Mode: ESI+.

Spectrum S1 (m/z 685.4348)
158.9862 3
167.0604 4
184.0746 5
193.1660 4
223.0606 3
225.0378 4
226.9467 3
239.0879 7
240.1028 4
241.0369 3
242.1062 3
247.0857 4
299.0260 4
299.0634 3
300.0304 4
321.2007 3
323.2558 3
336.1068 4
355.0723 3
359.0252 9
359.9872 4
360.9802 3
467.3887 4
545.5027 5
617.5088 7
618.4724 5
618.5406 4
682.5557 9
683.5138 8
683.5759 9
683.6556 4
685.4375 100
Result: Likely siloxane background ion. This scan alone may not settle the call. Confidence 0.93. Retention time: 616 s.

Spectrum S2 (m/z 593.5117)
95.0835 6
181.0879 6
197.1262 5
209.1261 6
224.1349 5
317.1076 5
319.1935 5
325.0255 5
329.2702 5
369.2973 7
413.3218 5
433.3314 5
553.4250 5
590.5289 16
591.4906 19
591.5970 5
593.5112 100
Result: Tentative composition C37H69O5+. This scan alone may not settle the call. Retention time: 624 s.

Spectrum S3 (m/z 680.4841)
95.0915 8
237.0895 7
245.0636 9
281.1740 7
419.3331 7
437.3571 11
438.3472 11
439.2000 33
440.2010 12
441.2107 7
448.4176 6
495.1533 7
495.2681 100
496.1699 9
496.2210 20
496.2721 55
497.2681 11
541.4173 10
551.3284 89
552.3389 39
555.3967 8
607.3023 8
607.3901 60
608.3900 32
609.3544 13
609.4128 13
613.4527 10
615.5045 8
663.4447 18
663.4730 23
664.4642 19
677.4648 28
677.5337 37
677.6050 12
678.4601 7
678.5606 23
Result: Tentative composition C42H67NO4P+. Class: Organic phosphoric acids and derivatives. Confidence 0.85. Retention time: 588 s.
Fragment ions: 419.3331 C30H43O+; 495.2681 C30H40O4P+; 496.2721 C30H41O4P+•; 497.2681 C29H40NO4P+•; 551.3284 C34H48O4P+; 552.3389 C34H49O4P+•; 555.3967 C35H56O3P+; 607.3901 C38H56O4P+ (C4H11N lost); 608.3900 C37H55NO4P+ (C5H12 lost); 664.4642 C42H65O4P+•

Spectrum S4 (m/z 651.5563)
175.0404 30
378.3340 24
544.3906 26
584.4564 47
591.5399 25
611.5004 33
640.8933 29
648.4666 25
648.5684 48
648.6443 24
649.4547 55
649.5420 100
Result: Tentative composition C40H75O6+. This scan alone may not settle the call. Retention time: 636 s.

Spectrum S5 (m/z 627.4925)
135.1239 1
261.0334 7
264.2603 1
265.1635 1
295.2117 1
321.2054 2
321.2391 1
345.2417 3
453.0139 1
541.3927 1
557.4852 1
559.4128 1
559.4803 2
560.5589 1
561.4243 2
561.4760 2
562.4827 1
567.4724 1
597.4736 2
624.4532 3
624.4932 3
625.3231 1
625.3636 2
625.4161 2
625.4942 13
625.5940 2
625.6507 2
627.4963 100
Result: The ion is C38H68NaO5+. This scan alone may not settle the call. Retention time: 594 s.

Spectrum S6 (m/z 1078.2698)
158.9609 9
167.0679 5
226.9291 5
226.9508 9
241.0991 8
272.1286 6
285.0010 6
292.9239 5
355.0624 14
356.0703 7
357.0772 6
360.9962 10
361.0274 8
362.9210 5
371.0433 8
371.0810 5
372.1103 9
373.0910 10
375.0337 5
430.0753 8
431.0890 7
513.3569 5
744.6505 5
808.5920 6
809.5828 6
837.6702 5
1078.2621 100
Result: Likely siloxane background ion. This scan alone may not settle the call. Confidence 0.93. Retention time: 640 s.

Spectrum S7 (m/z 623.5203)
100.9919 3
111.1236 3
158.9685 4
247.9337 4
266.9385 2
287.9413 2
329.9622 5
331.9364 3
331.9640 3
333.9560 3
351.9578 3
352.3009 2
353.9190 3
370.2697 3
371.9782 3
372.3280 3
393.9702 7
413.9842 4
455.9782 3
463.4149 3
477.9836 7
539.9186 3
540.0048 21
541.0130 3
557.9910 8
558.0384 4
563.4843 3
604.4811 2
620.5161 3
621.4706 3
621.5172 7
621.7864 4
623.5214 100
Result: Tentative composition C38H71O6+. This scan alone may not settle the call. Retention time: 602 s.

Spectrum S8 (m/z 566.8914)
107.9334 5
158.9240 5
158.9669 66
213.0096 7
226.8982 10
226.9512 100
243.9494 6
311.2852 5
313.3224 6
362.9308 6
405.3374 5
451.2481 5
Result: Reads as salt cluster ion (C8O8F12Na5+). Confidence 0.86. Retention time: 728 s.

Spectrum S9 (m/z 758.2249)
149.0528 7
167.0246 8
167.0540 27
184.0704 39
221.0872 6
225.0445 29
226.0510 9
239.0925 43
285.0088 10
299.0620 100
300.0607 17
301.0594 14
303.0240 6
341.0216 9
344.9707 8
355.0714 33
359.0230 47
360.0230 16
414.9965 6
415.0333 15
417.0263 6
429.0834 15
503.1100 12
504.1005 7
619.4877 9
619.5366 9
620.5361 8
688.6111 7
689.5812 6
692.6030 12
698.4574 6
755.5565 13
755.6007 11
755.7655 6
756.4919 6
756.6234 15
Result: Likely siloxane background ion. Confidence 0.95. Retention time: 656 s.

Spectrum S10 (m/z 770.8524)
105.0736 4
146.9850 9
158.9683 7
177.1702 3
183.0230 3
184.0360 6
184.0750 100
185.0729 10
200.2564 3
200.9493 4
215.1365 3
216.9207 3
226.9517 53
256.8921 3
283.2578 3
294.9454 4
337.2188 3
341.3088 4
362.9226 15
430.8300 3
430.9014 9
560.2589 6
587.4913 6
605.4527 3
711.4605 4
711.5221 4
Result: Reads as salt cluster ion (C11H7O18F6Na10+). This scan alone may not settle the call. Confidence 0.88. Retention time: 738 s.

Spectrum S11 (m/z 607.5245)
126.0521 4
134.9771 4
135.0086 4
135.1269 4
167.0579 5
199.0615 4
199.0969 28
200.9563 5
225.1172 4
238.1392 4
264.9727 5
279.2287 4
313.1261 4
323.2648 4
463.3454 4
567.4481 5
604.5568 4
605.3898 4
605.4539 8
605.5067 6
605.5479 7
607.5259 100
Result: Likely inorganic or metal-containing ion. This scan alone may not settle the call. Confidence 0.68. Retention time: 642 s.

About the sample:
Source given for the study: animalia
Mass spectrometer: maXis
Preparation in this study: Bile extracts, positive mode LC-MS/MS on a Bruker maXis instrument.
Method: positive mode LC-MS/MS, maXis
Material: bile
Study: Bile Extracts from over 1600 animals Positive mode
